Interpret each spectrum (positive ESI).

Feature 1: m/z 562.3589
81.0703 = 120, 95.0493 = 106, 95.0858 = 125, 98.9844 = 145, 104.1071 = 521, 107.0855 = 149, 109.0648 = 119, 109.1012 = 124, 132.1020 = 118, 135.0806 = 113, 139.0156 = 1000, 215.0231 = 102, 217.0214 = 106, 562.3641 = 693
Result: By mass alone: 135.0806 C9H11O+, 132.1020 C6H14NO2+, 109.1012 C8H13+, 109.0648 C7H9O+, 107.0855 C8H11+, 104.1071 C5H14NO+, 95.0858 C7H11+, 81.0703 C6H9+. Elutes at 581 s.

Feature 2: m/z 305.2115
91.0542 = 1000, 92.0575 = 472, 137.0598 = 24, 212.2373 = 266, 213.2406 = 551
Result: C19H29O3+; most likely C19H28O3 as [M+H]+. No structure assigned. Elutes at 581 s.

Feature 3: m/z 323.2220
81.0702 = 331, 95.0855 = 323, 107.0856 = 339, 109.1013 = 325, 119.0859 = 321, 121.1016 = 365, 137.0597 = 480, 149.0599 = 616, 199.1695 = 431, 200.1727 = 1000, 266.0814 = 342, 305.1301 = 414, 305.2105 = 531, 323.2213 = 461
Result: Assigned ions: 305.2105 C19H29O3+, 149.0599 C9H9O2+, 137.0597 C8H9O2+. C19H31O4+; most likely C19H30O4 as [M+H]+. No structure assigned. Elutes at 582 s.

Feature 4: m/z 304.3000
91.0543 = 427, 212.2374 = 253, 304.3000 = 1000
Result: Assigned ions: 212.2374 C14H30N+, 91.0543 C7H7+. Benzododecinium, CCCCCCCCCCCC[N+](C)(C)Cc1ccccc1 or a close isomer (C21H38N, [M]+). Likely class: Benzene and substituted derivatives. Elutes at 582 s.
Structure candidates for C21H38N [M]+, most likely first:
- 97% Benzododecinium, CCCCCCCCCCCC[N+](C)(C)Cc1ccccc1
- 3% other

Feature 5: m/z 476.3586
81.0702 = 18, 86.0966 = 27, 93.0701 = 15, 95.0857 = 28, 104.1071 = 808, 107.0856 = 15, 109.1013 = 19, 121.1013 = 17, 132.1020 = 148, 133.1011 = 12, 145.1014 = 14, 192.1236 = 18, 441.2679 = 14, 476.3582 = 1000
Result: Assigned ions: 132.1020 C6H14NO2+, 104.1071 C5H14NO+. Tentative composition C25H50NO7+. Elutes at 584 s.

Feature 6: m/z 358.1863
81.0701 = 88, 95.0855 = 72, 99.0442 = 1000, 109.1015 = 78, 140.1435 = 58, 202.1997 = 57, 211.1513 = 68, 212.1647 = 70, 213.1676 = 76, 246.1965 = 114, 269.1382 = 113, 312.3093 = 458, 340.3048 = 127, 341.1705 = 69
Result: C17H28NO7+; most likely C17H24O7 as [M+NH4]+. No structure assigned. A better scan would help confirm this. Elutes at 584 s.

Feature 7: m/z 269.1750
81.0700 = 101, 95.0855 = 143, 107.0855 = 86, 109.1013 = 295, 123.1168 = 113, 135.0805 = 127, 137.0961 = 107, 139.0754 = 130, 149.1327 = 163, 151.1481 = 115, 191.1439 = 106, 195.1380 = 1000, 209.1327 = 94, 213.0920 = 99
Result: Fragments: 195.1380 C12H19O2+, 109.1013 C8H13+. C15H25O4+; most likely C15H24O4 as [M+H]+. No structure assigned. Elutes at 585 s.

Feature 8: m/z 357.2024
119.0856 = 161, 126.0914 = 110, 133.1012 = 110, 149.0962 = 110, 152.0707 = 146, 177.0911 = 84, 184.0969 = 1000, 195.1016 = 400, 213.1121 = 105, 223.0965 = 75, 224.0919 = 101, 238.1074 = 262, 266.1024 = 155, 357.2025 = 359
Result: Ranked ion formulas (unconfirmed): C17H29N2O6+ (95% of fragment height). The first would be C17H28N2O6 as [M+H]+. Assuming C17H29N2O6+: fragment formulas: 195.1016 C11H15O3+, 184.0969 C9H14NO3+. Elutes at 586 s.

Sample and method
Source given for the study: Ocean Environmental Samples
Instrument: Q Exactive
Study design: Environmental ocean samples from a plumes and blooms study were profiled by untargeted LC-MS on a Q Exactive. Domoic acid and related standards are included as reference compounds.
Method: Q Exactive LC-MS
Study: 220420 PlumesBlooms EnvMetabOrbi
